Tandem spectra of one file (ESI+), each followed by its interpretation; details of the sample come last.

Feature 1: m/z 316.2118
316.2124 100 C16H30NO5+ precursor
102.0912 91 C5H12NO+
111.0439 74 C6H7O2+
216.1227 52 C10H18NO4+
123.1171 42 C9H15+
57.0881 29
254.0383 28
Assignment: [M+H]+ of C16H29NO5; best candidate, uncertain: COC(=O)CCC(=O)OCCN1C(C)(C)CC(O)CC1(C)C. The spectrum may be mixed. Retention time: 138 s. Collision energy 30.
Ranked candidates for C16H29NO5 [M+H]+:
0.53 COC(=O)CCC(=O)OCCN1C(C)(C)CC(O)CC1(C)C
0.47 other

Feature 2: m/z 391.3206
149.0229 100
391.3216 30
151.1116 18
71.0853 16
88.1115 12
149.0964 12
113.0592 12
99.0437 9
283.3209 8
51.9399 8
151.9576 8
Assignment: Composition C25H43O3+; not identified further. A better scan would help confirm this. The spectrum may be mixed. Retention time: 138 s. Collision energy 30.

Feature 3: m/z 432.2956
119.0854 100 C9H11+
88.1120 73 C5H14N+
135.0811 41 C9H11O+
99.0438 23 C5H7O2+
97.0649 23 C6H9O+
78.9388 20
266.3158 18
57.9203 15
Assignment: Tentative composition C22H42NO7+. A better scan would help confirm this. The spectrum may be mixed. Retention time: 138 s. Collision energy 30.

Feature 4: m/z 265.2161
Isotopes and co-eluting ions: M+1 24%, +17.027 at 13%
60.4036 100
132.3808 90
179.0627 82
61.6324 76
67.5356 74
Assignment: Tentative composition C17H29O2+. Another ion of the same compound would help confirm this. Some main peaks are unassigned, so the spectrum may be mixed. Retention time: 139 s. Collision energy 30.

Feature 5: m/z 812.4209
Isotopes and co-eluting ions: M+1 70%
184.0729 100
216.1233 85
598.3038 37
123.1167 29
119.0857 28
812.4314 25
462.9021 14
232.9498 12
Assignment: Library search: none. Formula: undetermined. Small ions: 123.1167 C9H15+, 119.0857 C9H11+. Retention time: 139 s. Collision energy 30.

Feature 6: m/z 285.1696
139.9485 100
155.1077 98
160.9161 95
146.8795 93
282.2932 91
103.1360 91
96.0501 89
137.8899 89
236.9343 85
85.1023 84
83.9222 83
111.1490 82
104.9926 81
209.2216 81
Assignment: Tentative composition C15H25O5+. A better scan would help confirm this. Some main peaks are unassigned, so the spectrum may be mixed. The spectrum may be mixed. Retention time: 139 s. Collision energy 30.

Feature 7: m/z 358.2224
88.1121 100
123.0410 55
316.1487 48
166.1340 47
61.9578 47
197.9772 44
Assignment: Tentative composition C18H32NO6+. Another ion of the same compound would help confirm this. Some main peaks are unassigned, so the spectrum may be mixed. The spectrum may be mixed. Retention time: 139 s. Collision energy 30.

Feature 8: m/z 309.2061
123.0808 100 C8H11O+
109.1016 94 C8H13+
121.1013 73 C9H13+
197.1225 56
Assignment: Tentative composition C18H29O4+. The spectrum may be mixed. Retention time: 139 s. Collision energy 30.
Ranked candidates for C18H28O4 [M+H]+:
0.09 CC(C)=CCCC(C)=CCCC(C)=CCOC(=O)CC(=O)O
0.04 CCOC(=O)OC(=O)C(C)C1CCC(C)C2CCC(C)=CC21
0.87 other

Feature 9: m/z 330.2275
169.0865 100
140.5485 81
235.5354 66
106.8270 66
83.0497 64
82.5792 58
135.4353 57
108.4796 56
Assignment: Tentative composition C17H32NO5+. A better scan would help confirm this. Some main peaks are unassigned, so the spectrum may be mixed. The spectrum may be mixed. Retention time: 139 s. Collision energy 30.

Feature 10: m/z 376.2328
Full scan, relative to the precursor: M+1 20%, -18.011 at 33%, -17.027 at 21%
88.1119 100
99.0439 95 C5H7O2+
97.0647 78 C6H9O+
113.0596 67 C6H9O2+
334.7271 65
123.0803 54 C8H11O+
115.0751 46 C6H11O2+
101.0595 43 C5H9O2+
111.0804 37 C7H11O+
59.0603 33
123.1165 31 C9H15+
109.0646 30 C7H9O+
111.0434 29 C6H7O2+
169.0862 28 C9H13O3+
Assignment: Tentative composition C18H34NO7+. Retention time: 139 s. Collision energy 30.

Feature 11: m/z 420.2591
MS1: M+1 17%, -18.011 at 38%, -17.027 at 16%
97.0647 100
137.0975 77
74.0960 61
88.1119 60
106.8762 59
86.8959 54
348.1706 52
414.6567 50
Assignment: Tentative composition C20H38NO8+. A better scan would help confirm this. Retention time: 140 s. Collision energy 30.

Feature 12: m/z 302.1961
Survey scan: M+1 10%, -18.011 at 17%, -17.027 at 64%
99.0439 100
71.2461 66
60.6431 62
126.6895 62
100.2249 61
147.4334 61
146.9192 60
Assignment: Tentative composition C15H28NO5+. A better scan would help confirm this. Some main peaks are unassigned, so the spectrum may be mixed. Retention time: 140 s. Collision energy 30.

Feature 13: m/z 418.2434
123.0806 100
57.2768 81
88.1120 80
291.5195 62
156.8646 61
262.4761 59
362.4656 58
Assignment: Tentative composition C20H36NO8+. A better scan would help confirm this. Some main peaks are unassigned, so the spectrum may be mixed. The spectrum may be mixed. Retention time: 140 s. Collision energy 30.

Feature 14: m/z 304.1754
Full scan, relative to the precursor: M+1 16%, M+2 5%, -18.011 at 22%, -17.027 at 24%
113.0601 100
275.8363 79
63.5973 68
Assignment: Tentative composition C14H26NO6+. A better scan would help confirm this. Some main peaks are unassigned, so the spectrum may be mixed. Retention time: 140 s. Collision energy 30.

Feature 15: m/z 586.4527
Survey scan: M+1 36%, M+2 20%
89.0596 100 C4H9O2+
88.1119 56
85.1014 48 C6H13+
205.0057 44
133.0856 41 C6H13O3+
90.8961 41
228.0286 39
219.1783 38
Assignment: Tentative composition C29H64NO10+. Retention time: 140 s. Collision energy 30.

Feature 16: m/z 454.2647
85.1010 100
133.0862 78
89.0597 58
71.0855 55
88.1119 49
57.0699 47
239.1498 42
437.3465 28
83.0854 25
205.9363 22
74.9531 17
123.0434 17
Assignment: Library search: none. Formula: undetermined. Small ions: 123.0434 C7H7O2+, 89.0597 C4H9O2+, 88.1119 C5H14N+, 85.1010 C6H13+, 83.0854 C6H11+, 71.0855 C5H11+, 57.0699 C4H9+. The spectrum may be mixed. Retention time: 140 s. Collision energy 30.

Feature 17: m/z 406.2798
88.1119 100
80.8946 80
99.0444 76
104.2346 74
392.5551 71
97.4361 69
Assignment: Tentative composition C20H40NO7+. A better scan would help confirm this. Some main peaks are unassigned, so the spectrum may be mixed. The spectrum may be mixed. Retention time: 140 s. Collision energy 30.

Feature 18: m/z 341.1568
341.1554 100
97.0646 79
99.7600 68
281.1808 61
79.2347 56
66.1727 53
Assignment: Tentative composition C15H26NaO7+. Another ion of the same compound would help confirm this. Some main peaks are unassigned, so the spectrum may be mixed. The spectrum may be mixed. Retention time: 140 s. Collision energy 30.

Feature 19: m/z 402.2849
88.1119 100 C5H14N+
74.0965 39 C4H12N+
215.3571 38
108.4461 36
133.0124 34 C4H5O5+
Assignment: Tentative composition C21H40NO6+. The spectrum may be mixed. Retention time: 141 s. Collision energy 30.

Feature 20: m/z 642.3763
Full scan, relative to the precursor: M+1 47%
184.0731 100 C5H15NO4P+
86.0965 4
184.0519 3
642.3856 3
Assignment: Tentative composition C33H57NO9P+. Retention time: 141 s. Collision energy 30.

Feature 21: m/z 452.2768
311.2581 100 C19H35O3+
101.0596 23 C5H9O2+
133.0858 18 C6H13O3+
62.0599 18 C2H8NO+
220.9156 15
Assignment: Likely the lipid LPE 16:1 (C21H42NO7P, [M+H]+). The spectrum may be mixed. Retention time: 141 s. Collision energy 30.

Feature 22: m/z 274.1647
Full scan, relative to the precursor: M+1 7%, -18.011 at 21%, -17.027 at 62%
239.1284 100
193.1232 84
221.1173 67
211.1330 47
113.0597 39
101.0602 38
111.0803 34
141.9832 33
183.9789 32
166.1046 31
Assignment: Likely formula C13H20O5 ([M+NH4]+, ion C13H24NO5+). Retention time: 141 s. Collision energy 30.

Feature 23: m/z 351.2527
83.0492 100 C5H7O+
123.0808 79 C8H11O+
183.1387 67
137.1322 65 C10H17+
197.1540 64 C12H21O2+
123.1174 62 C9H15+
101.0593 51 C5H9O2+
111.1060 49
291.2941 48
71.0437 48
109.1011 48 C8H13+
Assignment: Tentative composition C21H35O4+. The spectrum may be mixed. Retention time: 142 s. Collision energy 30.

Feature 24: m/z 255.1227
109.1010 100 C8H13+
121.1012 57 C9H13+
195.1372 56
147.8790 54
97.0649 51 C6H9O+
56.0852 40
Assignment: Tentative composition C13H19O5+. A better scan would help confirm this. The spectrum may be mixed. Retention time: 142 s. Collision energy 30.

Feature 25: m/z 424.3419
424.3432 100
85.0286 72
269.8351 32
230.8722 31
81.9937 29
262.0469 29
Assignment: Tentative composition C25H46NO4+. A better scan would help confirm this. The spectrum may be mixed. Retention time: 142 s. Collision energy 30.

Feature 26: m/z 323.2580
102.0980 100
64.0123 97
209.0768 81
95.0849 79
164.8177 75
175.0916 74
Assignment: Tentative composition C20H35O3+. A better scan would help confirm this. Some main peaks are unassigned, so the spectrum may be mixed. The spectrum may be mixed. Retention time: 142 s. Collision energy 30.

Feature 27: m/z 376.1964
88.1121 100
334.7269 56
99.0443 54 C5H7O2+
97.0651 53 C6H9O+
113.0598 52 C6H9O2+
123.1163 38 C9H15+
111.0802 37 C7H11O+
95.0855 35 C7H11+
137.0945 32
97.9522 31
60.9670 31
156.1922 30
Assignment: Tentative composition C17H30NO8+. A better scan would help confirm this. The spectrum may be mixed. Retention time: 142 s. Collision energy 30.

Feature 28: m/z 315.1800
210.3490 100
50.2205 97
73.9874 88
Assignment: Tentative composition C16H27O6+. Another ion of the same compound would help confirm this. Some main peaks are unassigned, so the spectrum may be mixed. The spectrum may be mixed. Retention time: 142 s. Collision energy 30.

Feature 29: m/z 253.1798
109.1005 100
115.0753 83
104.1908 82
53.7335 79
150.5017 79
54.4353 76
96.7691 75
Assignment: Composition C15H25O3+; not identified further. Some main peaks are unassigned, so the spectrum may be mixed. The spectrum may be mixed. Retention time: 143 s. Collision energy 30.

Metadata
Organism or sample type: Caenorhabditis elegans
Acquired on: Thermo Orbitrap ID-X Tribrid
Study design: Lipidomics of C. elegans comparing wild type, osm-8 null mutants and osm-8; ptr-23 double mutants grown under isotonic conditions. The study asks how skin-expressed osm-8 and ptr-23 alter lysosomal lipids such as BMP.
Run details: material: whole worms (day 1 adults); time: day 1 adult; method: positive mode lipidomics, C18; medium: NGM plates with OP50, 51 mM NaCl; genotype: osm-8(dr170) mutant
Title: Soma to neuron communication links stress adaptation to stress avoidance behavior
